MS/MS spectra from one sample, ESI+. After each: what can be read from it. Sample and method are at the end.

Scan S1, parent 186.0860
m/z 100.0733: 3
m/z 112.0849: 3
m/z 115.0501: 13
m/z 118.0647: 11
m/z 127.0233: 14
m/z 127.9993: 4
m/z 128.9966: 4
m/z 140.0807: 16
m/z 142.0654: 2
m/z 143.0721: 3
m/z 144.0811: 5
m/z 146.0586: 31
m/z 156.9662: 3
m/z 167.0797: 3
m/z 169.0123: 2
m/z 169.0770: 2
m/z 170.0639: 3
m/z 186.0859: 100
Tentative composition C7H12N3O3+. This spectrum alone may not be enough to confirm it. RT 1.4 min. Collision energy 12.

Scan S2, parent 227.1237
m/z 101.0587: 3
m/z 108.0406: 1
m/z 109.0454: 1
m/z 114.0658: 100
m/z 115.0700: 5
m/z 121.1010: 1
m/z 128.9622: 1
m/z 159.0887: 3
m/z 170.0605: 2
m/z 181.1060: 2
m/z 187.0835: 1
The ion at 114.0658 would be the monomer if this is a proton-bound dimer. RT 1.5 min. Collision energy 16.

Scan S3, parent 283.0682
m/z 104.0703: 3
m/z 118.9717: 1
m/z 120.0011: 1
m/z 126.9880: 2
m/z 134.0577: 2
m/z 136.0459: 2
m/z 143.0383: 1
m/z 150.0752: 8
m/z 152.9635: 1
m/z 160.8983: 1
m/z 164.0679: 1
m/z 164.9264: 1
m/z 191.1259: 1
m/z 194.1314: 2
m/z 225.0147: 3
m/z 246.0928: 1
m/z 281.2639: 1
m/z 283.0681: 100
Fragments with one fitting formula: 104.0703 C4H10NO2+. RT 1.2 min. Collision energy 20.

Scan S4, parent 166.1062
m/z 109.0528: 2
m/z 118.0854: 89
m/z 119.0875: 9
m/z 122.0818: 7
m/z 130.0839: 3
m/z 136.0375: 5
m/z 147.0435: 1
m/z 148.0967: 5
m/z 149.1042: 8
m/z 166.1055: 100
C6H16NO4+; most likely C6H15NO4 as [M+H]+. No structure assigned. (p = 0.71). RT 1.3 min. Collision energy 11.
Ranked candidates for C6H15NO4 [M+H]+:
- 2-hydroxy-N,N-bis(2-hydroxyethyl)ethanamine oxide, [O-][N+](CCO)(CCO)CCO (36%)
- something else (64%)
Peak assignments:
- 166.1055 C6H16NO4+ (precursor)
- 148.0967 C6H14NO3+ (loss of H2O)
- 118.0854 C5H12NO2+ (loss of CH4O2)

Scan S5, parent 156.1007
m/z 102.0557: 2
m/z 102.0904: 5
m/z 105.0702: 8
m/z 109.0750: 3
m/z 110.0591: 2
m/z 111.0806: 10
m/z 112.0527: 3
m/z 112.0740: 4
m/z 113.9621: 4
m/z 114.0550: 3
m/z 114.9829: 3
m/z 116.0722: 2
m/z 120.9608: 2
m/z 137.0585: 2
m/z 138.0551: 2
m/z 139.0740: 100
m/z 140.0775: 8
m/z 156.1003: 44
Tentative composition C8H14NO2+. (p = 0.81). RT 2.1 min. Collision energy 10.
Peak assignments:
- 156.1003 C8H14NO2+ (precursor)
- 139.0740 C8H11O2+ (loss of NH3)
- 111.0806 C7H11O+ (loss of CH3NO)
- 102.0904 C5H12NO+ (loss of C3H2O)

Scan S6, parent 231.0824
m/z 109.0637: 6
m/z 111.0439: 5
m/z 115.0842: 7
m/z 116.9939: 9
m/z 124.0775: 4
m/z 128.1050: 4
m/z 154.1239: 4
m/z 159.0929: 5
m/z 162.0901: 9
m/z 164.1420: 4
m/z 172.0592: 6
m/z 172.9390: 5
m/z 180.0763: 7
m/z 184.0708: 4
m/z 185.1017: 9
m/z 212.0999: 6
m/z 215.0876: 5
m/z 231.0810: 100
No annotation. RT 1.7 min. Collision energy 16.

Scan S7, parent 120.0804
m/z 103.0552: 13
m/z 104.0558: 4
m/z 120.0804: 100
Tentative composition C8H10N+. A better scan would help confirm this. RT 1.6 min. Collision energy 7.

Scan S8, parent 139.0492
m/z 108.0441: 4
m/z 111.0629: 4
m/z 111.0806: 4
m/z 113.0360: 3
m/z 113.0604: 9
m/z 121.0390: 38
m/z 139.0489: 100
[M+H]+ of C6H6N2O2; best candidate, uncertain: Urocanic acid, O=C(O)C=Cc1cnc[nH]1. (p = 0.52). RT 1.3 min. Collision energy 9.
Ranked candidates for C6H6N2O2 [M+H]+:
- Urocanic acid, O=C(O)C=Cc1cnc[nH]1 (52%)
- Nicoxamat, O=C(NO)c1cccnc1 (9%)
- 2-aminonicotinic acid, Nc1ncccc1C(=O)O (7%)
- something else (32%)
Peak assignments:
- 139.0489 C6H7N2O2+ (precursor)
- 121.0390 C6H5N2O+ (loss of H2O)

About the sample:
Species: Homo sapiens
Mass spectrometer: Agilent 6550 QTOF
Run details: clinical group: unexplained infertility; method: RPLC positive mode; material: follicular fluid; fertility status: UI; sample source: Follicular fluid
Project: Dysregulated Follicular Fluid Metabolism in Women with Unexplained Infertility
